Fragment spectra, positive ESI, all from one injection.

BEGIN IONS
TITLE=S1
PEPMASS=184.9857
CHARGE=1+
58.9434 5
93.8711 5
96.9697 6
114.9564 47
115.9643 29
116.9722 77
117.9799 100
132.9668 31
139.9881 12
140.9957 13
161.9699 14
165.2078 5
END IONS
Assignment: Reads as inorganic or metal-containing ion. Retention time: 11.6 min.

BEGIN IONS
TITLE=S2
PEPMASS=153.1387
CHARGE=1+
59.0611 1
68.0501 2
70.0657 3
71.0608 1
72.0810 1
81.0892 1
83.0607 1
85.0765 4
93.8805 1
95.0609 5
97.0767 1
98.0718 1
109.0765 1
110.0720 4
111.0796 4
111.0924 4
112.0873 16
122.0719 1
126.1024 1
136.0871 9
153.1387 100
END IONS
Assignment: Best ion formula, uncertain: C9H17N2+. Retention time: 11.6 min.

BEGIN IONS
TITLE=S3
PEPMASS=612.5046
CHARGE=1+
55.0551 1
57.0706 29 C4H9+
69.0705 4
71.0862 27 C5H11+
73.0655 7 C4H9O+
74.0970 11
83.0862 5 C6H11+
85.1017 21 C6H13+
87.0447 4
89.0602 100
97.1019 5 C7H13+
99.1171 2
107.0705 3
111.1172 3
113.1326 1
117.0911 4
127.1481 1
130.0860 2
133.0860 32
177.1124 6
217.7449 5
303.3171 2
403.1234 1
END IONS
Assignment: Tentatively CCCCCCCCCCCCOCCOCCOCCOCCOCCOCCOCCOCCOCCCC or a related isomer (C32H66O9, [M+NH4]+). Likely class: Organooxygen compounds. Retention time: 11.3 min.
Ranked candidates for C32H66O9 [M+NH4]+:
  0.65 CCCCCCCCCCCCOCCOCCOCCOCCOCCOCCOCCOCCOCCCC
  0.04 CCCCCCCCCCCCCCCCOCCOCCOCCOCCOCCOCCOCCOCCO
  0.31 not listed

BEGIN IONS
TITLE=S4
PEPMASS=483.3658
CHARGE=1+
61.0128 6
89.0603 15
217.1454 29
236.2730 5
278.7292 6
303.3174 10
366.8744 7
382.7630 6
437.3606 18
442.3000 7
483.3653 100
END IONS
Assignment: Neutral losses: CH2O2 to 437.3606. Small ions: 89.0603 C4H9O2+. Retention time: 11.7 min.

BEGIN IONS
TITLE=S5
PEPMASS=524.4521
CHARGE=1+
55.0548 1
57.0706 30 C4H9+
69.0705 3
71.0862 29 C5H11+
73.0654 7 C4H9O+
74.0970 15
83.0861 4 C6H11+
85.1017 22 C6H13+
87.0444 2
89.0602 100
97.1015 6 C7H13+
99.1169 2
107.0702 2
111.1171 3
113.1328 1
117.0910 2
130.0862 2
133.0861 41
155.1795 1
177.1122 7
195.1225 1
239.1498 1
283.1743 2
507.4215 1
END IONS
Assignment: Tentatively CCCCCCCCCCCCCCCCOCCOCCOCCOCCOCCOCCO or a related isomer (C28H58O7, [M+NH4]+). Retention time: 11.4 min.
Ranked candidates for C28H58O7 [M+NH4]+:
  0.67 CCCCCCCCCCCCCCCCOCCOCCOCCOCCOCCOCCO
  0.33 not listed

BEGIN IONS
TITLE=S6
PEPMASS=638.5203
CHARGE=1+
55.0550 9 C4H7+
57.0706 12 C4H9+
67.0548 7 C5H7+
69.0705 23 C5H9+
71.0862 8 C5H11+
73.0655 5 C4H9O+
74.0970 7
81.0704 11 C6H9+
83.0860 22 C6H11+
85.1014 4 C6H13+
87.0443 6 C4H7O2+
89.0602 100
95.0858 11 C7H11+
97.1016 25 C7H13+
107.0704 1
109.1015 7 C8H13+
111.1172 12 C8H15+
117.0910 3
123.1166 3
125.1325 2
130.0864 3
133.0861 42
177.1125 9
281.2936 2
282.2787 10
299.3046 2
309.3239 3
310.3102 11 C20H40NO+
327.3347 3
END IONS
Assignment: Tentatively CCCCCCCCC=CCCCCCCCCOCCOCCOCCOCCOCCOCCOCCOCCO or a related isomer (C34H68O9, [M+NH4]+). Retention time: 11.4 min.
Ranked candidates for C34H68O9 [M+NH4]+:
  0.53 CCCCCCCCC=CCCCCCCCCOCCOCCOCCOCCOCCOCCOCCOCCO
  0.06 CCCCCCCCC=CCCCCCCCCC(O)COCCOCCOCCOCCOCCOCCOCCO
  0.41 not listed

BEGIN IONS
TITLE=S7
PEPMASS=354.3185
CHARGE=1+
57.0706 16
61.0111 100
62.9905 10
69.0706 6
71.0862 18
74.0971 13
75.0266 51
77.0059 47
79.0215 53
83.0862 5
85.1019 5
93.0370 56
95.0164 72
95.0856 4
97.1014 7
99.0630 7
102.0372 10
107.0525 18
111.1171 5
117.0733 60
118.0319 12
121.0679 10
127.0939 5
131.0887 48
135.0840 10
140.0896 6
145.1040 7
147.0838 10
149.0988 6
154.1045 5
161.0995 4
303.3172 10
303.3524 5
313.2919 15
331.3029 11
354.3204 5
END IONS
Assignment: Small ions: 97.1014 C7H13+, 83.0862 C6H11+, 74.0971 C4H12N+, 71.0862 C5H11+. Retention time: 11.3 min.

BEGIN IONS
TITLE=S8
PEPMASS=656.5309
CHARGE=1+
54.0625 1
55.0550 1
57.0706 29 C4H9+
69.0703 3
71.0861 30 C5H11+
73.0293 1
73.0654 8 C4H9O+
74.0970 11
83.0858 4 C6H11+
85.1017 17 C6H13+
87.0442 5 C4H7O2+
89.0602 100
91.0755 2
97.1013 5 C7H13+
99.1171 3
107.0704 3
111.1171 2
117.0911 3
125.1328 2
130.0860 3
131.0710 2
133.0860 33
177.1123 8
222.8944 2
265.2144 1
295.8672 1
END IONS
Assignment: [M+NH4]+ of C34H70O10; probably CCCCCCCCCCCCCCCCOCCOCCOCCOCCOCCOCCOCCOCCOCCO or a near isomer. Retention time: 11.3 min.
Ranked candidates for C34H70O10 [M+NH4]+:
  0.71 CCCCCCCCCCCCCCCCOCCOCCOCCOCCOCCOCCOCCOCCOCCO
  0.29 not listed

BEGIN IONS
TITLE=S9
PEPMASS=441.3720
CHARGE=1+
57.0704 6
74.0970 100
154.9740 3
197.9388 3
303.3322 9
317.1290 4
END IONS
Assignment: Small ions: 74.0970 C4H12N+, 57.0704 C4H9+. Retention time: 11.2 min.

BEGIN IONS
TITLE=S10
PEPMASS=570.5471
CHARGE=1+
57.0707 22 C4H9+
71.0862 11 C5H11+
73.0653 8 C4H9O+
74.0970 100 C4H12N+
85.1016 7 C6H13+
89.0602 74
90.0633 6
127.1260 5
133.0859 30
177.1122 8
216.9372 18
216.9636 14
303.3375 9
END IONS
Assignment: Best ion formula, uncertain: C35H72NO4+. Retention time: 11.4 min.

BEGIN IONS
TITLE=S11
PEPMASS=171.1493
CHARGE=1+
55.0548 11 C4H7+
72.0450 77 C3H6NO+ (C6H13N lost)
83.0859 19 C6H11+ (C3H8N2O lost)
89.0714 100 C3H9N2O+ (C6H10 lost)
100.1121 16 C6H14N+ (C3H5NO lost)
171.1493 86 C9H19N2O+ (precursor)
END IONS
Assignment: Likely formula C9H18N2O ([M+H]+, ion C9H19N2O+). Retention time: 11.6 min.
Ranked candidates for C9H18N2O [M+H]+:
  0.14 3-Cyclohexyl-1,1-dimethylurea, CN(C)C(=O)NC1CCCCC1
  0.86 not listed

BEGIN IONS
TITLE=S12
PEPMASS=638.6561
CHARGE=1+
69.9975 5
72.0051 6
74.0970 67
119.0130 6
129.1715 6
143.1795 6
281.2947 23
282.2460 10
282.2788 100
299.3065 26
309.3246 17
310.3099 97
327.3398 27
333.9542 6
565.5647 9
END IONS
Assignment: Small ions: 143.1795 C10H23+, 74.0970 C4H12N+. Retention time: 11.2 min.

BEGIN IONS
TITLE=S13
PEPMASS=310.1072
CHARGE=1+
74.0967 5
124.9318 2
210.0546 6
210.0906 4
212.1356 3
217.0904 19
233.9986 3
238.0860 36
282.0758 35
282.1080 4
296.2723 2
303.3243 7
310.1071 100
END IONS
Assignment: Neutral losses: C2H4 to 282.0758. Small ions: 74.0967 C4H12N+. Candidate ion formulas, none certain: C10H20N3O6S+ (54% of fragment height). Retention time: 11.2 min.

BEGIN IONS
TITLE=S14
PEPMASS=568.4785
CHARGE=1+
55.0548 1
57.0705 29 C4H9+
69.0705 5 C5H9+
71.0861 31 C5H11+
73.0653 6 C4H9O+
74.0971 15
83.0859 5 C6H11+
85.1017 21 C6H13+
87.0443 4 C4H7O2+
89.0602 100
97.1017 6 C7H13+
99.1170 3
107.0706 1
107.1369 1
111.1171 2
117.0911 3
130.0860 2
133.0860 39
141.1639 1
177.1126 8
END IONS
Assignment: Tentatively CCCCCCCCCCCCCCCCOCCOCCOCCOCCOCCOCCOCCO or a related isomer (C30H62O8, [M+NH4]+). Retention time: 11.3 min.
Ranked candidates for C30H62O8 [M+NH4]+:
  0.66 CCCCCCCCCCCCCCCCOCCOCCOCCOCCOCCOCCOCCO
  0.34 not listed

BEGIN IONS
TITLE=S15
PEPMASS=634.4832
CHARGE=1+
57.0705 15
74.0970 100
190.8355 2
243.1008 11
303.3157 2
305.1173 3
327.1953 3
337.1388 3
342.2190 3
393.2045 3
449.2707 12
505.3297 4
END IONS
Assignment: Small ions: 74.0970 C4H12N+, 57.0705 C4H9+. Retention time: 11.5 min.

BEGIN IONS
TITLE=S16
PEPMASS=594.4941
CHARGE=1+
55.0549 10 C4H7+
57.0705 11 C4H9+
67.0548 5 C5H7+
69.0705 24 C5H9+
71.0862 8 C5H11+
73.0655 4 C4H9O+
74.0971 3
81.0704 9 C6H9+
83.0860 20 C6H11+
85.1017 5 C6H13+
87.0444 4
89.0602 100
95.0860 10 C7H11+
97.1016 23 C7H13+
107.0707 2
109.1016 7 C8H13+
111.1171 11 C8H15+
117.0915 3
123.1170 2
125.1329 2
130.0863 2
133.0860 41
137.1326 1
177.1120 8
221.1396 1
239.1481 1
327.2020 2
END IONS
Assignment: Tentatively CCCCCCCCC=CCCCCCCCCOCCOCCOCCOCCOCCOCCOCCO or a related isomer (C32H64O8, [M+NH4]+). Retention time: 11.4 min.
Ranked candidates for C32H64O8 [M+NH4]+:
  0.61 CCCCCCCCC=CCCCCCCCCOCCOCCOCCOCCOCCOCCOCCO
  0.39 not listed

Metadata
Instrument: Q Exactive HF
Preparation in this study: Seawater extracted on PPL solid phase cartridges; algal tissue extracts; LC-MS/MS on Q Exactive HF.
Run type: pooled QC
Project: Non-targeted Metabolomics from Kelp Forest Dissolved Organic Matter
